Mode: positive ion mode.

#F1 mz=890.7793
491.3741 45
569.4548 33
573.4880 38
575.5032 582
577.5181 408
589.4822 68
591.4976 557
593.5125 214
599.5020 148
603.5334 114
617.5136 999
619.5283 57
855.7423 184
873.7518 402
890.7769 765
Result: Ion formula probably C55H104NO7+. Eluted at 575 s.
Peak assignments: 890.7769 precursor; 873.7518 C55H101O7+ loss of NH3; 855.7423 C55H99O6+ loss of H2O + NH3; 619.5283 C39H71O5+; 617.5136 C39H69O5+; 603.5334 C39H71O4+; 593.5125 C37H69O5+; 591.4976 C37H67O5+; 589.4822 C37H65O5+; 577.5181 C37H69O4+; 575.5032 C37H67O4+; 491.3741 C30H51O5+

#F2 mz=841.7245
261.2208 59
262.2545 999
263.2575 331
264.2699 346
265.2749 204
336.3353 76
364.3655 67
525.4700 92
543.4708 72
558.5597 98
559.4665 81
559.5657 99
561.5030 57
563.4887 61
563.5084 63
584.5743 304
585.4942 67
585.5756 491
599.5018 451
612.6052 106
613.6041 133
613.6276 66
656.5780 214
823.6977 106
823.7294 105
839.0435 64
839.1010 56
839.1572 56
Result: Ion formula probably C54H97O6+. A better scan would help confirm this. Eluted at 604 s.

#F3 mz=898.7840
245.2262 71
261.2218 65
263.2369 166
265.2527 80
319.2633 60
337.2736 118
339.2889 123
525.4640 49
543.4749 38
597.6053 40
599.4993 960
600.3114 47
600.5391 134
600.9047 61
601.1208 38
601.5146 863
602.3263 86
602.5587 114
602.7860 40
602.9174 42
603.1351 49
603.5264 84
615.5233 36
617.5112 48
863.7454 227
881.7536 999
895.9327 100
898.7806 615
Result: The ion is C57H104NO6+. Eluted at 612 s.

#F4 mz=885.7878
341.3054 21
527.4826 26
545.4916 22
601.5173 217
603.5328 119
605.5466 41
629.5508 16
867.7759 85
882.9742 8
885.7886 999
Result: Ion formula probably C57H105O6+. Eluted at 639 s.
Peak assignments: 885.7886 precursor; 867.7759 C57H103O5+ loss of H2O; 629.5508 C41H73O4+; 603.5328 C39H71O4+; 601.5173 C39H69O4+; 545.4916 C36H65O3+; 527.4826 C36H63O2+; 341.3054 C21H41O3+

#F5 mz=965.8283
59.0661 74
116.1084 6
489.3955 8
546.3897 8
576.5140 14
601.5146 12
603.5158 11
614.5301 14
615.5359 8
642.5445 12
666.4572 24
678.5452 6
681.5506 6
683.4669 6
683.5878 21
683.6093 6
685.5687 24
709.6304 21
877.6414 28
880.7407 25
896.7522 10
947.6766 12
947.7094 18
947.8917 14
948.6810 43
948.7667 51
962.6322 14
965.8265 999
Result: The ion is C61H109N2O6+. Another ion of the same compound would help confirm this. Eluted at 617 s.

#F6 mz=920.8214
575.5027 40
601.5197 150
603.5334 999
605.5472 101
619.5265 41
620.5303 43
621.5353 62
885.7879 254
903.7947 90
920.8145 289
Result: Ion formula probably C57H110NO7+. Eluted at 577 s.
Peak assignments: 885.7879 C57H105O6+ loss of H2O + NH3; 619.5265 C39H71O5+; 605.5472 C39H73O4+; 603.5334 C39H71O4+

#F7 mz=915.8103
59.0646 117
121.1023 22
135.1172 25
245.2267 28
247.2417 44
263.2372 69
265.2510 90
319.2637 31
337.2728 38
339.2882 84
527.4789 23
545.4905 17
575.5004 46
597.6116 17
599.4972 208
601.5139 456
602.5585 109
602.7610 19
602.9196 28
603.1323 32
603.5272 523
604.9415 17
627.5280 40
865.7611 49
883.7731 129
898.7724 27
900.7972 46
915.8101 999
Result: Ion formula probably C57H107N2O6+. Another ion of the same compound would help confirm this. Eluted at 625 s.
Peak assignments: 915.8101 precursor; 627.5280 C36H71N2O6+; 601.5139 C34H69N2O6+; 599.4972 C34H67N2O6+; 575.5004 C32H67N2O6+; 527.4789 C31H63N2O4+; 339.2882 C21H39O3+; 337.2728 C21H37O3+; 319.2637 C21H35O2+; 263.2372 C18H31O+; 247.2417 C18H31+; 245.2267 C18H29+; 135.1172 C10H15+; 121.1023 C9H13+

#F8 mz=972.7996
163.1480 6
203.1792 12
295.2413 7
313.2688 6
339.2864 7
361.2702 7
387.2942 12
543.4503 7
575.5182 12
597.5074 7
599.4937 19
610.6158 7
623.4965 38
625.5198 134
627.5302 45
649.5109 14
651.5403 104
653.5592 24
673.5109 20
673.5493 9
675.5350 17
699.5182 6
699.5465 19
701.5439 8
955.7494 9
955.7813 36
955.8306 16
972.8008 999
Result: The ion is C63H106NO6+. Class: Glycerolipids. A better scan would help confirm this. Eluted at 610 s.
Peak assignments: 972.8008 precursor; 955.7813 C63H103O6+ loss of NH3; 699.5465 C43H73NO6+•; 675.5350 C45H71O4+; 673.5109 C44H67NO4+•; 649.5109 C42H67NO4+•; 625.5198 C41H69O4+; 610.6158 C39H80NO3+; 599.4937 C38H65NO4+•; 575.5182 C41H67O+; 295.2413 C22H31+; 203.1792 C15H23+; 163.1480 C12H19+

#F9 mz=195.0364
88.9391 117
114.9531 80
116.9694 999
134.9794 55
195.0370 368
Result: Reads as inorganic or metal-containing ion. Eluted at 641 s.

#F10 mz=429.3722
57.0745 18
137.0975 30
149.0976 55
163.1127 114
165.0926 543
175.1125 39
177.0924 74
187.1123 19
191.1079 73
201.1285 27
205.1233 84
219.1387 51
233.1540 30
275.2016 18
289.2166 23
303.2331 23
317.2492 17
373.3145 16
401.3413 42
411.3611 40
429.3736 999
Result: The ion is C29H49O2+. Eluted at 586 s.

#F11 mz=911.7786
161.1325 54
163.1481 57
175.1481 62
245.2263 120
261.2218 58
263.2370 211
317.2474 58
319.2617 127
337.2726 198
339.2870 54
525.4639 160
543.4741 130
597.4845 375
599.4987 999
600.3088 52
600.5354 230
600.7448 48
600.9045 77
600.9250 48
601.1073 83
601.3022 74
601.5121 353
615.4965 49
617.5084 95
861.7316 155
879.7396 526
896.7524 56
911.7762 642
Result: Ion formula probably C57H103N2O6+. Another ion of the same compound would help confirm this. Eluted at 600 s.
Peak assignments: 911.7762 precursor; 615.4965 C39H67O5+; 601.5121 C34H69N2O6+; 600.5354 C39H70NO3+; 599.4987 C34H67N2O6+; 597.4845 C34H65N2O6+; 543.4741 C31H63N2O5+; 525.4639 C31H61N2O4+; 337.2726 C21H37O3+; 317.2474 C21H33O2+; 263.2370 C18H31O+; 261.2218 C18H29O+; 245.2263 C18H29+; 175.1481 C13H19+; 163.1481 C12H19+; 161.1325 C12H17+

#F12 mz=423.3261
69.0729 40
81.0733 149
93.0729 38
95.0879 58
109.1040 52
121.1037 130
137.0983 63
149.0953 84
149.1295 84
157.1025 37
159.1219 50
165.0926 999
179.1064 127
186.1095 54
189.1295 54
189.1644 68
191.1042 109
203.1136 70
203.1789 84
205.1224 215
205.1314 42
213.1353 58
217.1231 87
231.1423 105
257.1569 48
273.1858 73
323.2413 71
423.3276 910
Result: Ion formula probably C29H43O2+. A better scan would help confirm this. Eluted at 631 s.

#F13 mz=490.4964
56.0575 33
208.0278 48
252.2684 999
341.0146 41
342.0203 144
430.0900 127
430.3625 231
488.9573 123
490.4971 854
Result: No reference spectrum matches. Candidate ion formulas, none certain: C33H64NO+ (score 0.09, explains 28%). Eluted at 593 s.

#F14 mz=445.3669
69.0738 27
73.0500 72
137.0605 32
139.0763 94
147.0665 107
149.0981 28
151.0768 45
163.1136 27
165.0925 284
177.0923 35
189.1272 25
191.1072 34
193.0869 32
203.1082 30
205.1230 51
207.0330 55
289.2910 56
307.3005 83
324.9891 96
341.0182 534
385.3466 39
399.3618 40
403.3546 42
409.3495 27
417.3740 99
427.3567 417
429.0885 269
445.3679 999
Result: Reads as siloxane background ion. Eluted at 586 s.

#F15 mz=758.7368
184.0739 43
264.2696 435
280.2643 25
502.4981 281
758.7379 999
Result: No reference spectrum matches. Candidate ion formulas, none certain: C50H96NO3+ (score 0.87, explains 84%). Under C50H96NO3+: fragment formulas: 502.4981 C34H64NO+, 280.2643 C18H34NO+, 264.2696 C18H34N+. Eluted at 574 s.

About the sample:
Organism: Rattus norvegicus
Method: QTOF positive mode
Material: mammary gland fat pad
Data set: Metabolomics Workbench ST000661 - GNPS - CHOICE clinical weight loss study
